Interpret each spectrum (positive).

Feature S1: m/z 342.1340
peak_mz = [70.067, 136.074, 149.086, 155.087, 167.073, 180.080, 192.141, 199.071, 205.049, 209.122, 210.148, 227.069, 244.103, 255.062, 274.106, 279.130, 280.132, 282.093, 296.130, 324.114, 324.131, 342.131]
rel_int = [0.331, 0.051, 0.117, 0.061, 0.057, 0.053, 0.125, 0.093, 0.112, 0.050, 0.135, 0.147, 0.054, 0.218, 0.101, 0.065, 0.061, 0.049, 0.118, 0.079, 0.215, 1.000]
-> Mass differences fit CH2O2 to 296.130. Small ions: 155.087 C12H11+. No formula scored well. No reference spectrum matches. Elutes at 307 s.

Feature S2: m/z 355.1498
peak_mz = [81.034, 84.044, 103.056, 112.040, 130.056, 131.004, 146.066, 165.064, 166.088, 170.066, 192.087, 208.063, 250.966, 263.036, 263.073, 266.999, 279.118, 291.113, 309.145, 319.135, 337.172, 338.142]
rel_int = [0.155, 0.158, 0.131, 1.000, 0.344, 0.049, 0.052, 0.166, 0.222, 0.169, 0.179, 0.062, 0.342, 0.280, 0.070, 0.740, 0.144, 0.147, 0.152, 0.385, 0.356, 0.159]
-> Mass differences fit CH2O2 to 309.145. Small ions: 112.040 C5H6NO2+, 84.044 C4H6NO+, 81.034 C5H5O+. Often a marker: 84.044 (glutamate or glutamine fragment); isomers are possible. No formula scored well. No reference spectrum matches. Elutes at 310 s.

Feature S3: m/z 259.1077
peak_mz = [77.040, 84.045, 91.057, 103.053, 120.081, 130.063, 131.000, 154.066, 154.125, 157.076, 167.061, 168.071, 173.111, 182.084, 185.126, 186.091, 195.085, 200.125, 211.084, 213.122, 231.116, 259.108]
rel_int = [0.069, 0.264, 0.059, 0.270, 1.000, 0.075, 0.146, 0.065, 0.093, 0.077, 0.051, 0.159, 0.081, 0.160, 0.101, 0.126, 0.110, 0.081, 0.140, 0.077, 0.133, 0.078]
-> Ion C14H15N2O3+, likely [M+H]+ of C14H14N2O3; structure open. Class: Carboxylic acids and derivatives. Elutes at 309 s.
Peaks:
- 259.108: C14H15N2O3+ (precursor)
- 186.091: C12H12NO+ (C2H3NO2 lost)
- 182.084: C12H10N2+•
- 167.061: C11H7N2+ (C3H8O3 lost)
- 157.076: C10H9N2+ (C4H6O3 lost)
- 154.066: C11H8N+ (C3H7NO3 lost)
- 120.081: C8H10N+ (C6H5NO3 lost)
- 84.045: C4H6NO+ (C10H9NO2 lost)
- 77.040: C6H5+ (C8H10N2O3 lost)

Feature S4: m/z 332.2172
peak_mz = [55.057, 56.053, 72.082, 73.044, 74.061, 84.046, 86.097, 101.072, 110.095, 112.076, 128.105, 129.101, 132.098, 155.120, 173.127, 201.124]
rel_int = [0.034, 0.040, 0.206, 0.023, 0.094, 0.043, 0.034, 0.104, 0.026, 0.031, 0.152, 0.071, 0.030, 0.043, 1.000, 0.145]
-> Composition C15H30N3O5+; not identified further. This scan alone may not settle the call. Elutes at 310 s.

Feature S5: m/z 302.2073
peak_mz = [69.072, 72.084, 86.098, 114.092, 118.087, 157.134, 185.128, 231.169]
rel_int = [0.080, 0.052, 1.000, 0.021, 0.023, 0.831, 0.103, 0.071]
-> Ion formula probably C14H28N3O4+. The call may need more than this one scan. Some main peaks are unassigned, so the spectrum may be mixed. Elutes at 311 s.

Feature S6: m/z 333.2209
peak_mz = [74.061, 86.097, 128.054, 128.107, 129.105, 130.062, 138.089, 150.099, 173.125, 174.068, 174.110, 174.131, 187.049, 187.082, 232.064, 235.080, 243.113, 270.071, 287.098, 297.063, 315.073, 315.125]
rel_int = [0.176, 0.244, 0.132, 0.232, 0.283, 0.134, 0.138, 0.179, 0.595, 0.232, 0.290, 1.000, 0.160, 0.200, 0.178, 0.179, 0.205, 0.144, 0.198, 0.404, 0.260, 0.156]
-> Small ions: 86.097 C5H12N+, 74.061 C3H8NO+. Often a marker: 86.097 (leucine or isoleucine immonium); isomers are possible. No formula scored well. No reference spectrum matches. Elutes at 311 s.

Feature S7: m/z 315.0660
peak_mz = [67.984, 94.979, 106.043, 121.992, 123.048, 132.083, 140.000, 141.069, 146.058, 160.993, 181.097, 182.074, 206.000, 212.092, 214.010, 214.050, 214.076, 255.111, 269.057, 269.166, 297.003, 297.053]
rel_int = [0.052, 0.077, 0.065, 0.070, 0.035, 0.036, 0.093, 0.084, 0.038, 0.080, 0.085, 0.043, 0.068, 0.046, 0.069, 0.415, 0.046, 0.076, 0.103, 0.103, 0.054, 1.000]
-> Candidate ion formulas, none certain: C12H15N2O6S+ (score 0.11, explains 62%). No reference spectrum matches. Elutes at 308 s.

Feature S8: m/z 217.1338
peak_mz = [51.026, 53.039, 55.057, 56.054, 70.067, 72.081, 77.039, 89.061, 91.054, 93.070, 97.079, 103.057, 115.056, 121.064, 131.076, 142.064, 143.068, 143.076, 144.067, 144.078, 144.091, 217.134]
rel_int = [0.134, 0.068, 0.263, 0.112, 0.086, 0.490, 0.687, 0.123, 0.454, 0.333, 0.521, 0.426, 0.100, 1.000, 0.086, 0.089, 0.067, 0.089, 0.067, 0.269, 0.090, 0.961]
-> Ion formula probably C13H17N2O+. The call may need more than this one scan. Elutes at 313 s.
Peaks:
- 217.134: C13H17N2O+ (precursor)
- 121.064: C8H9O+ (C5H8N2 lost)
- 93.070: C7H9+ (C6H8N2O lost)
- 91.054: C7H7+ (C6H10N2O lost)
- 77.039: C6H5+ (C7H12N2O lost)
- 72.081: C4H10N+ (C9H7NO lost)
- 53.039: C4H5+ (C9H12N2O lost)

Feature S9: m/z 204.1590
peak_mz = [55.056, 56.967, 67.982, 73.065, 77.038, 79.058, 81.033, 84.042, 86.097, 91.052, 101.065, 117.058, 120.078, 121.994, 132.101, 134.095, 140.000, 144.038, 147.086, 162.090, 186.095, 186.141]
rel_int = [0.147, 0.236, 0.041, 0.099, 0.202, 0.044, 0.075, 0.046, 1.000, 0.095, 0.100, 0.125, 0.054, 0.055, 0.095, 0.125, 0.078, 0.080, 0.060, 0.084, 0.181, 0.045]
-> Ion C10H22NO3+, likely [M+H]+ of C10H21NO3; structure open. Elutes at 308 s.

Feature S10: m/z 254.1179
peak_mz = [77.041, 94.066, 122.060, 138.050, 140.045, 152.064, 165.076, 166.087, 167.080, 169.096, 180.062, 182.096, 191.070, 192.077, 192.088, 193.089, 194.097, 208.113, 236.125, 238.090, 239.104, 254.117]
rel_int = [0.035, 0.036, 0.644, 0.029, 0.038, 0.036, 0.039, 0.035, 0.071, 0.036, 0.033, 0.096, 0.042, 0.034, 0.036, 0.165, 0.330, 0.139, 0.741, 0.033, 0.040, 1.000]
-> Ion formula probably C16H16NO2+. This ion alone may not settle the call. Elutes at 311 s.
Peaks:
- 254.117: C16H16NO2+ (precursor)
- 208.113: C15H14N+ (CH2O2 lost)
- 194.097: C14H12N+ (C2H4O2 lost)
- 193.089: C14H11N+•
- 166.087: C9H12NO2+ (C7H4 lost)
- 122.060: C7H8NO+ (C9H8O lost)
- 94.066: C6H8N+ (C10H8O2 lost)

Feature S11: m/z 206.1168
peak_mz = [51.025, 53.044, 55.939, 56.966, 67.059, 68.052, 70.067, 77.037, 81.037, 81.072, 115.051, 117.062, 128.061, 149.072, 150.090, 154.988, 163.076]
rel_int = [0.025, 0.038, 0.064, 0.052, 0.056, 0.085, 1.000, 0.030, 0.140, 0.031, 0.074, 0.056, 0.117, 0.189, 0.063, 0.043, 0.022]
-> Ion formula probably C12H16NO2+. Some main peaks are unassigned, so the spectrum may be mixed. Elutes at 311 s.

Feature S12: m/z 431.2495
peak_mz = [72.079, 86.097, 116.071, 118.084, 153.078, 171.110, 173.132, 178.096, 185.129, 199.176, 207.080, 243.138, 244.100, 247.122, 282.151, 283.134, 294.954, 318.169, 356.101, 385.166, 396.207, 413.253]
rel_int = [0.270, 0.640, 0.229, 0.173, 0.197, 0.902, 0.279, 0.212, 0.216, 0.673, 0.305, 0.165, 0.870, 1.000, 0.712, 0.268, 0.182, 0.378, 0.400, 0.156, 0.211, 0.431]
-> Small ions: 116.071 C5H10NO2+, 86.097 C5H12N+. Often a marker: 86.097 (leucine or isoleucine immonium); isomers are possible. No formula scored well. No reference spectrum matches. Elutes at 312 s.

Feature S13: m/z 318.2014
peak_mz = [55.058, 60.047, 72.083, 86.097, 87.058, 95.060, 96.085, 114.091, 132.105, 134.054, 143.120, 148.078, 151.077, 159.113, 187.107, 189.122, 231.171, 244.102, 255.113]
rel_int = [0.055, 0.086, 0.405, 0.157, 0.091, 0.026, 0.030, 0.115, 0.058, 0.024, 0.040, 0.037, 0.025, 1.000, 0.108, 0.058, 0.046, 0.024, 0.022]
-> Ion C14H28N3O5+, likely [M+H]+ of C14H27N3O5; structure open. Class: Carboxylic acids and derivatives. This scan alone may not settle the call. Elutes at 309 s.
Possible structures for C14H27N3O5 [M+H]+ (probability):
- 7% Ser-Val-Leu, CC(C)CC(NC(=O)C(NC(=O)C(N)CO)C(C)C)C(=O)O
- 5% Ser-Val-Ile, CCC(C)C(NC(=O)C(NC(=O)C(N)CO)C(C)C)C(=O)O
- 88% other
Peaks:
- 231.171: C11H23N2O3+ (C3H5NO2 lost)
- 187.107: C8H15N2O3+ (C6H13NO2 lost)
- 159.113: C7H15N2O2+ (C7H13NO3 lost)
- 114.091: C6H12NO+
- 86.097: C5H12N+

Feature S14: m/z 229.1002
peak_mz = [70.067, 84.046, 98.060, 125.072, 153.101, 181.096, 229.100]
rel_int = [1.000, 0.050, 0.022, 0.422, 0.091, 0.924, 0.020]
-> Ion formula probably C10H17N2O2S+. The call may need more than this one scan. Elutes at 308 s.

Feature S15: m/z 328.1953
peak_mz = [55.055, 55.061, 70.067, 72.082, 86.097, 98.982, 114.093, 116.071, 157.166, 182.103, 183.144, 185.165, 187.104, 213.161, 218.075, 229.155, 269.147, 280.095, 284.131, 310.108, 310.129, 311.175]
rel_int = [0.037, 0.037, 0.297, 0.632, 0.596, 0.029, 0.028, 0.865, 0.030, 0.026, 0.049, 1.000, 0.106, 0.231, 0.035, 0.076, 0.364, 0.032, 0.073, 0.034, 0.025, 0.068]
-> Small ions: 116.071 C5H10NO2+, 86.097 C5H12N+. Often a marker: 86.097 (leucine or isoleucine immonium); isomers are possible. No formula scored well. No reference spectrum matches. Elutes at 310 s.

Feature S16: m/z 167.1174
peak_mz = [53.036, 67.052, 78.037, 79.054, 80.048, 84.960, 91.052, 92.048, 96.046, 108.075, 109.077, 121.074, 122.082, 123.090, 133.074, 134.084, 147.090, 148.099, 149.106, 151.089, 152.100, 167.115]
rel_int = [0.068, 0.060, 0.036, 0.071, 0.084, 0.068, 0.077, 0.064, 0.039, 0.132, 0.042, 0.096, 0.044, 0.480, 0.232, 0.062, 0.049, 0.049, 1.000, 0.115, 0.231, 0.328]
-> Ion formula probably C9H15N2O+. The call may need more than this one scan. Elutes at 307 s.

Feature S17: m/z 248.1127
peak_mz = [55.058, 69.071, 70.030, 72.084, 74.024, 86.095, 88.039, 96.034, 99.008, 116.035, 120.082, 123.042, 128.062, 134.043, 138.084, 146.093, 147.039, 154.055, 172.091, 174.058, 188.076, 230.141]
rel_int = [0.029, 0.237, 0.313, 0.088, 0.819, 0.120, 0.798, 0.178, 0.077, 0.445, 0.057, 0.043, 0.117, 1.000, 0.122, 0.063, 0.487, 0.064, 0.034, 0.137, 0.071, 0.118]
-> Small ions: 116.035 C4H6NO3+, 99.008 C4H3O3+, 88.039 C3H6NO2+, 74.024 C2H4NO2+, 70.030 C3H4NO+, 69.071 C5H9+. No formula scored well. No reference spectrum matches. Elutes at 308 s.

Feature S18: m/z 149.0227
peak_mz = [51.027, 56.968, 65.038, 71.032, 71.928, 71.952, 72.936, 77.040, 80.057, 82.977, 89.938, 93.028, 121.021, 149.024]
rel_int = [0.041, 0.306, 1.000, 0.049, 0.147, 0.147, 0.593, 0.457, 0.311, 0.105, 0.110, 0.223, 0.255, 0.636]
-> Ion formula probably C8H5O3+. Elutes at 313 s.

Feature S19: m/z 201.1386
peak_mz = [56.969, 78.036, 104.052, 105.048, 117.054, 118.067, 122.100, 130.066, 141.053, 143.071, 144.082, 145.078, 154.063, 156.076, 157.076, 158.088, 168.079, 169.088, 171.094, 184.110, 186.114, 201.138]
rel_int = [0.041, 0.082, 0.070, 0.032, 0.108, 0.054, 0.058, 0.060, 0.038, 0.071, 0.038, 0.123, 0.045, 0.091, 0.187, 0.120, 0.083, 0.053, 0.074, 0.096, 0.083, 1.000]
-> Ion C13H17N2+, likely [M+H]+ of C13H16N2; structure open. Elutes at 313 s.

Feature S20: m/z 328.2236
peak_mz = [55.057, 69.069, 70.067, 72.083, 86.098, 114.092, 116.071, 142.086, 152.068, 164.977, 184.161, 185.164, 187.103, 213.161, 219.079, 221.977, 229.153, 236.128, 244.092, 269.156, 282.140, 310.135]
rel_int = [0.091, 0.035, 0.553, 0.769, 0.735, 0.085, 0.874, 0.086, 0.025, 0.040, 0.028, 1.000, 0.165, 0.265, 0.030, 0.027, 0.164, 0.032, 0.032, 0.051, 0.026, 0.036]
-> [M+H]+ of C16H29N3O4; a weak lead is Leu-Val-Pro, CC(C)CC(N)C(=O)NC(C(=O)N1CCCC1C(=O)O)C(C)C or something close to it. Class: Carboxylic acids and derivatives. Elutes at 312 s.
Possible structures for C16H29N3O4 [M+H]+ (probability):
- 10% Ile-Val-Pro, CCC(C)C(N)C(=O)NC(C(=O)N1CCCC1C(=O)O)C(C)C
- 8% Val-Ile-Pro, CCC(C)C(NC(=O)C(N)C(C)C)C(=O)N1CCCC1C(=O)O
- 6% Leu-Val-Pro, CC(C)CC(N)C(=O)NC(C(=O)N1CCCC1C(=O)O)C(C)C
- 4% Val-Leu-Pro, CC(C)CC(NC(=O)C(N)C(C)C)C(=O)N1CCCC1C(=O)O
- 72% other
Peaks:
- 213.161: C11H21N2O2+ (C5H9NO2 lost)
- 185.164: C10H21N2O+ (C6H9NO3 lost)
- 142.086: C7H12NO2+ (C9H18N2O2 lost)
- 116.071: C5H10NO2+
- 114.092: C6H12NO+
- 86.098: C5H12N+

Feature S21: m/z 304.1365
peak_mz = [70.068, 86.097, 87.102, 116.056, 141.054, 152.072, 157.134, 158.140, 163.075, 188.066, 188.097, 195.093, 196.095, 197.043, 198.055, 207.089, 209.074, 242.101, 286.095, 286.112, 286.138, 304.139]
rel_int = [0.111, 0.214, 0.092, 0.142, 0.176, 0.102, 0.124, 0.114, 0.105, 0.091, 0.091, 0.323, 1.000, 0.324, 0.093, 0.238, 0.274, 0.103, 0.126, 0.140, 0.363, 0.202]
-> Small ions: 158.140 C6H16N5+, 152.072 C8H10NO2+, 86.097 C5H12N+. Often a marker: 86.097 (leucine or isoleucine immonium); isomers are possible. No formula scored well. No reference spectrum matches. Elutes at 310 s.

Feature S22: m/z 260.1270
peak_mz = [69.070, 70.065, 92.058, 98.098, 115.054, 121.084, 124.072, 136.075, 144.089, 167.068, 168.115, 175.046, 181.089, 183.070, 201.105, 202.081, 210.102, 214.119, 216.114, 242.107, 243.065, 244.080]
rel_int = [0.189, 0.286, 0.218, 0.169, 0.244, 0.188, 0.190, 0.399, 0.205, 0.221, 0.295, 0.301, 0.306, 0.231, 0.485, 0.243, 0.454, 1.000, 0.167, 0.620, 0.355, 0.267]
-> Small ions: 115.054 C9H7+, 70.065 C4H8N+, 69.070 C5H9+. Often a marker: 70.065 (proline immonium); isomers are possible. No formula scored well. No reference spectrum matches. Elutes at 312 s.

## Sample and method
Source given for the study: vinegar
Acquired on: Agilent 5977B,  TripleTOF5600
Sample: material: commercial vinegar
Dataset: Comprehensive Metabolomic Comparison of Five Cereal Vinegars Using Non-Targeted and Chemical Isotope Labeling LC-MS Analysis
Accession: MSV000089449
